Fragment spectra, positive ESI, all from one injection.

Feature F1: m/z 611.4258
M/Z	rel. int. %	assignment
317.2077	100	C18H30NaO3+
318.2112	11
335.2057	11
Assignment: Tentatively the lipid FA 18:3;O (C18H30O3, [2M+Na]+). Another ion of the same compound would help confirm this. Confidence 0.51. RT = 6.8 min

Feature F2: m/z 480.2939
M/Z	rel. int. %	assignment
132.0441	8	C8H6NO+
134.0597	15	C8H8NO+
139.1115	7	C9H15O+
162.0545	55	C9H8NO2+
173.1169	9	C9H17O3+
180.0651	100	C9H10NO3+
181.0685	5
352.1747	5	C18H26NO6+ (C8H16O lost)
Assignment: C26H42NO7+; most likely C26H41NO7 as [M+H]+. No structure assigned. Confidence 0.85. RT = 6.8 min

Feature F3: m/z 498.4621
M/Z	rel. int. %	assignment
156.1379	100	C9H18NO+
157.1415	5
170.1535	12	C10H20NO+
236.1486	5
326.3042	6	C20H40NO2+ (C9H20N2O lost)
498.4612	91	C29H60N3O3+ precursor
Assignment: C29H60N3O3+; most likely C29H59N3O3 as [M+H]+. No structure assigned. Confidence 0.73. RT = 6.8 min

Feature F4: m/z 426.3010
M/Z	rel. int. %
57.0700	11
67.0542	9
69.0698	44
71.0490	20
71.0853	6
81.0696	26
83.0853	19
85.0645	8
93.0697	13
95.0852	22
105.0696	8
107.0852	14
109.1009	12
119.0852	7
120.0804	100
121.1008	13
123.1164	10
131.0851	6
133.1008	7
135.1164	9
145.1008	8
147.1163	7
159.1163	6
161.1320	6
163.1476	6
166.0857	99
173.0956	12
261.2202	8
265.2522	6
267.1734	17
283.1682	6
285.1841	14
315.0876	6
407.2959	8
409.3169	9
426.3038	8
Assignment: Small ions: 163.1476 C12H19+, 161.1320 C12H17+, 159.1163 C12H15+, 147.1163 C11H15+, 145.1008 C11H13+, 135.1164 C10H15+, 131.0851 C10H11+, 123.1164 C9H15+, 120.0804 C8H10N+, 119.0852 C9H11+, 109.1009 C8H13+, 107.0852 C8H11+, 105.0696 C8H9+, 95.0852 C7H11+, 93.0697 C7H9+, 85.0645 C5H9O+, 83.0853 C6H11+, 81.0696 C6H9+, 71.0853 C5H11+, 71.0490 C4H7O+, 69.0698 C5H9+, 67.0542 C5H7+, 57.0700 C4H9+. RT = 6.8 min

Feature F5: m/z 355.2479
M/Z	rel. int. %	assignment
67.0542	17	C5H7+
69.0698	6	C5H9+
74.0598	6
81.0697	16	C6H9+
83.0853	8	C6H11+
92.0703	8
93.0695	6	C7H9+
95.0852	8	C7H11+
97.1009	6	C7H13+
107.0852	5	C8H11+
109.0645	10	C7H9O+
109.1009	21	C8H13+
119.0852	6	C9H11+
121.1009	5
123.1163	5	C9H15+
137.0593	13	C8H9O2+
155.1061	7	C9H15O2+
167.1425	9	C11H19O+ (C9H16O4 lost)
173.1167	27	C9H17O3+ (C11H18O2 lost)
277.2153	15	C18H29O2+ (C2H6O3 lost)
295.2256	10	C18H31O3+ (C2H4O2 lost)
315.1919	100
351.1828	6
Assignment: Best ion formula, uncertain: C20H35O5+. Confidence 0.63. RT = 6.8 min

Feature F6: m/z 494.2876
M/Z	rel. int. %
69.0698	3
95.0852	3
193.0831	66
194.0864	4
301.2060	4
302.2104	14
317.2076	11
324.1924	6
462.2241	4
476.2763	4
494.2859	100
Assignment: Best ion formula, uncertain: C30H40NO5+. This scan alone may not settle the call. RT = 6.8 min

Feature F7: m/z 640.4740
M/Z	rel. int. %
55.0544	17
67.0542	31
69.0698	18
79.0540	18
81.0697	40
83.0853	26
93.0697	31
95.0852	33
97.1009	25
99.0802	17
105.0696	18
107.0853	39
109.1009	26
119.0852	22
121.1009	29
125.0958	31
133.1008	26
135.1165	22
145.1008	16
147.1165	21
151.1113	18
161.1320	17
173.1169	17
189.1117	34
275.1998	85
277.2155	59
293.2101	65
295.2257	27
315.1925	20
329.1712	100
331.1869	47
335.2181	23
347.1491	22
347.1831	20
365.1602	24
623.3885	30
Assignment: Small ions: 173.1169 C9H17O3+, 161.1320 C12H17+, 151.1113 C10H15O+, 147.1165 C11H15+, 145.1008 C11H13+, 135.1165 C10H15+, 125.0958 C8H13O+, 119.0852 C9H11+, 109.1009 C8H13+, 107.0853 C8H11+, 105.0696 C8H9+, 99.0802 C6H11O+, 97.1009 C7H13+, 95.0852 C7H11+, 93.0697 C7H9+, 83.0853 C6H11+, 81.0697 C6H9+, 79.0540 C6H7+, 69.0698 C5H9+, 67.0542 C5H7+, 55.0544 C4H7+. RT = 6.8 min

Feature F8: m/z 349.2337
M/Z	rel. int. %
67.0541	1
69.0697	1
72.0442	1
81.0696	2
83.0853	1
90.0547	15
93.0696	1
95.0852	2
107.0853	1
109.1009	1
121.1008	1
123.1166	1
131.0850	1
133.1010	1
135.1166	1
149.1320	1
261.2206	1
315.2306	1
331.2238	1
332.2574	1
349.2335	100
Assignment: Best ion formula, uncertain: C19H34NaO4+. This scan alone may not settle the call. RT = 6.8 min

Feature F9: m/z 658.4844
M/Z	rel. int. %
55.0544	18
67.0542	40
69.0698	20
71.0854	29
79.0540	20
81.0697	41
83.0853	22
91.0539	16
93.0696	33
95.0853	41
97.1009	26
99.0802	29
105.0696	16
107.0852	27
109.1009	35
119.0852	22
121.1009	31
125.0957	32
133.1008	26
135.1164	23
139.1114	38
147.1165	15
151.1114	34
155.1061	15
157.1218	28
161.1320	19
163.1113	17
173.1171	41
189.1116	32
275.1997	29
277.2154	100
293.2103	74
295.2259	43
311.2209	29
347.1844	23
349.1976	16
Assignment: Small ions: 173.1171 C9H17O3+, 163.1113 C11H15O+, 161.1320 C12H17+, 157.1218 C9H17O2+, 155.1061 C9H15O2+, 151.1114 C10H15O+, 147.1165 C11H15+, 139.1114 C9H15O+, 135.1164 C10H15+, 125.0957 C8H13O+, 119.0852 C9H11+, 109.1009 C8H13+, 107.0852 C8H11+, 105.0696 C8H9+, 99.0802 C6H11O+, 97.1009 C7H13+, 95.0853 C7H11+, 93.0696 C7H9+, 91.0539 C7H7+, 83.0853 C6H11+, 81.0697 C6H9+, 79.0540 C6H7+, 71.0854 C5H11+, 69.0698 C5H9+, 67.0542 C5H7+, 55.0544 C4H7+. Tentative formulas, best first: C40H68NO4S+ 0.15. RT = 6.8 min

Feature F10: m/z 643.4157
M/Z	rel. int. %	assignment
311.1093	14	C13H20NaO7+
313.1763	8	C18H26NaO3+
331.1868	100	C18H28NaO4+
332.1898	10
333.2025	9	C18H30NaO4+
335.2180	10	C18H32NaO4+
349.1451	44
349.1957	6
350.1486	5
355.2230	8	C21H32NaO3+
367.1554	44
368.1584	6
390.1714	21
625.4050	7	C36H58NaO7+ (H2O lost)
643.4161	62	C36H60NaO8+ precursor
Assignment: C36H60NaO8+; most likely C36H60O8 as [M+Na]+. No structure assigned. This scan alone may not settle the call. Confidence 0.82. RT = 6.9 min

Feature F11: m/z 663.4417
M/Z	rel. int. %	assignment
195.0988	4	C9H16NaO3+
225.1092	6	C10H18NaO4+
333.2036	3	C18H30NaO4+
335.2183	19	C18H32NaO4+
351.2134	53	C18H32NaO5+
352.2171	5
353.2287	6	C18H34NaO5+
537.3384	3	C28H50NaO8+ (C8H14O lost)
645.4327	2	C36H62NaO8+ (H2O lost)
663.4420	100	C36H64NaO9+ precursor
Assignment: Best ion formula, uncertain: C36H64NaO9+. Another ion of the same compound would help confirm this. Confidence 0.53. RT = 6.9 min

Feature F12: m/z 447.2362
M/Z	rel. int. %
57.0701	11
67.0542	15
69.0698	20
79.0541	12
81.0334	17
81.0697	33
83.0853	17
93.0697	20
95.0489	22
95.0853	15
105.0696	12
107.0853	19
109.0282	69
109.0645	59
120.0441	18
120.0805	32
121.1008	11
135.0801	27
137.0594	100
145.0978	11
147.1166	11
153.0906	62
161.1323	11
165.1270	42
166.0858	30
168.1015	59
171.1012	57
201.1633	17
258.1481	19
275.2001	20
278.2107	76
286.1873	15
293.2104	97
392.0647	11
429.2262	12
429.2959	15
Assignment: Losses from the precursor: H2O to 429.2262. Small ions: 171.1012 C9H15O3+, 168.1015 C9H14NO2+, 166.0858 C9H12NO2+, 165.1270 C11H17O+, 161.1323 C12H17+, 153.0906 C9H13O2+, 147.1166 C11H15+, 137.0594 C8H9O2+, 135.0801 C9H11O+, 120.0805 C8H10N+, 109.0645 C7H9O+, 109.0282 C6H5O2+, 107.0853 C8H11+, 105.0696 C8H9+, 95.0853 C7H11+, 95.0489 C6H7O+, 93.0697 C7H9+, 83.0853 C6H11+, 81.0697 C6H9+, 81.0334 C5H5O+, 79.0541 C6H7+, 69.0698 C5H9+, 67.0542 C5H7+, 57.0701 C4H9+. RT = 6.9 min

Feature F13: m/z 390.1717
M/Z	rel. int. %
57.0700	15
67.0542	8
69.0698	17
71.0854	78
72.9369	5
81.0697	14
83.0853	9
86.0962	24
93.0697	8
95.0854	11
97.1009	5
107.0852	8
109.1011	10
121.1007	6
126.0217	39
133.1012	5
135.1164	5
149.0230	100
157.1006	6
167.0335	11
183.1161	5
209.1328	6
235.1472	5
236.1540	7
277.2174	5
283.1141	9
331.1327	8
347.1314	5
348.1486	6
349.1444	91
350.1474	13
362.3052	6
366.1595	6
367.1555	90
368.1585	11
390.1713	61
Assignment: Small ions: 157.1006 C12H13+, 135.1164 C10H15+, 109.1011 C8H13+, 107.0852 C8H11+, 95.0854 C7H11+, 93.0697 C7H9+, 86.0962 C5H12N+, 83.0853 C6H11+, 81.0697 C6H9+, 71.0854 C5H11+, 69.0698 C5H9+, 67.0542 C5H7+, 57.0700 C4H9+. RT = 6.9 min

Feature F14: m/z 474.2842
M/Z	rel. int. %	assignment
57.0700	8	C4H9+
67.0542	8	C5H7+
69.0698	30	C5H9+
81.0696	12	C6H9+
83.0853	14	C6H11+
93.0697	9	C7H9+
95.0489	6	C6H7O+
95.0853	13	C7H11+
107.0854	9	C8H11+
109.0645	10	C7H9O+
109.1009	13	C8H13+
119.0853	7	C9H11+
121.1009	8
123.1165	6	C9H15+
132.0441	43	C8H6NO+
133.1009	7
137.0594	15	C8H9O2+
147.1164	13	C11H15+
150.0546	75	C8H8NO2+
158.0597	8	C10H8NO+
164.0336	7	C8H6NO3+
165.1269	8	C11H17O+
179.1064	14	C11H15O2+
188.1065	71	C12H14NO+
206.1171	100	C12H16NO2+
207.1201	7
228.1376	6	C15H18NO+
251.0905	17	C13H15O5+
256.1324	34	C16H18NO2+
274.1432	23	C16H20NO3+
292.1535	51	C16H22NO4+ (C11H18O2 lost)
299.1992	8	C20H27O2+ (C7H13NO4 lost)
303.2326	11
307.2261	16	C19H31O3+ (C8H9NO3 lost)
457.2909	9
474.2818	35	C27H40NO6+ precursor
Assignment: Best ion formula, uncertain: C27H40NO6+. Another ion of the same compound would help confirm this. Confidence 0.87. RT = 6.9 min

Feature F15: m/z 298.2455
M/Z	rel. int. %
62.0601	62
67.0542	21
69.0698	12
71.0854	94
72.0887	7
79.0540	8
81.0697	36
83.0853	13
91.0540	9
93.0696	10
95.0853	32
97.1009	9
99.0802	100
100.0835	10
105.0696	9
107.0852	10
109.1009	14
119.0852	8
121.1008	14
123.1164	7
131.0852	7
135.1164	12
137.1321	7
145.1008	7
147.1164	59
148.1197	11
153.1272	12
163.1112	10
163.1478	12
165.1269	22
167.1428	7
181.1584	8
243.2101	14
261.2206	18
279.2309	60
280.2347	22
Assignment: Composition C18H33O3+; not identified further. The selected precursor is its M+1 isotope peak. Confidence 0.95. RT = 6.9 min

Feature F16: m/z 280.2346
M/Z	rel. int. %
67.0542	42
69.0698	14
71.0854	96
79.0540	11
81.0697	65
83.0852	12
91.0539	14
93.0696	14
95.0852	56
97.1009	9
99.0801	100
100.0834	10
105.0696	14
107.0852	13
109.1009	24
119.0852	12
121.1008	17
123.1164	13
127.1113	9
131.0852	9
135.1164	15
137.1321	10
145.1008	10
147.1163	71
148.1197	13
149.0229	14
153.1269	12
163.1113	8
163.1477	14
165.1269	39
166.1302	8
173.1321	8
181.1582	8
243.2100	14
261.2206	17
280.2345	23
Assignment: Best ion formula, uncertain: C18H31O2+. The selected precursor is its M+1 isotope peak. Confidence 0.90. RT = 6.9 min

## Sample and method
Sample origin: Alternaria
MS platform: Q Exactive
Sample: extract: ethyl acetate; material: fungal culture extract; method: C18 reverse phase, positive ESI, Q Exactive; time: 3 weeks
Data set: Chemical and Genetic Fungal Diversity
MassIVE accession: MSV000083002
